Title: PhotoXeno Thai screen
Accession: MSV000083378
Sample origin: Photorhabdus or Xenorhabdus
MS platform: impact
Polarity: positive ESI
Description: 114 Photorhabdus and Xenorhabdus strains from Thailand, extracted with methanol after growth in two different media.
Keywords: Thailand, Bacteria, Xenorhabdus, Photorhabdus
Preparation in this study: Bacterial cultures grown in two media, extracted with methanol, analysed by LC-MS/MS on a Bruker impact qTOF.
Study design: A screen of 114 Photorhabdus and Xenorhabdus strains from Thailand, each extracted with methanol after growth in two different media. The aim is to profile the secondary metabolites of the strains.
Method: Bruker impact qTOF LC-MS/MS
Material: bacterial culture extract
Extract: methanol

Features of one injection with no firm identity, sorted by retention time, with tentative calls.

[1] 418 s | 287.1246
105.032/1059(C7H5O+ (C10H14O3 lost))  111.043/1094(C6H7O2+ (C11H12O2 lost))  121.027/1284(C7H5O2+ (C10H14O2 lost))  129.069/1111(C10H9+ (C7H10O4 lost))  131.047/1771(C9H7O+ (C8H12O3 lost))  135.080/1094(C9H11O+ (C8H8O3 lost))  179.085/1337(C14H11+ (C3H8O4 lost))  225.091/10000(C15H13O2+ (C2H6O2 lost))  226.094/1875  243.048/1198
Interpretation: Ion formula probably C17H19O4+. A better scan would help confirm this. Confidence 0.75.
Ranked candidates for C17H18O4 [M+H]+: O=C(C=Cc1ccccc1)CC(O)CC1CC=CC(=O)O1: 13%; CC(=O)OC(C=Cc1ccccc1)CC1CC=CC(=O)O1: 8%; other: 79%

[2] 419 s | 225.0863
115.054/3159(C9H7+ (C6H6O2 lost))  128.061/2477  129.069/1993(C10H9+ (C5H4O2 lost))  141.069/7106(C11H9+ (C4H4O2 lost))  153.069/3339(C12H9+ (C3H4O2 lost))  154.077/3864  178.078/10000  179.085/8808(C14H11+ (CH2O2 lost))  181.065/3911(C13H9O+ (C2H4O lost))  182.072/5010
Interpretation: Ion C15H13O2+, likely [M+H]+ of C15H12O2; structure open. Confidence 0.72.

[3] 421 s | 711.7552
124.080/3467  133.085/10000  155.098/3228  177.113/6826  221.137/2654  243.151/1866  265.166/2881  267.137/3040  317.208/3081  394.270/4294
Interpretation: No annotation.
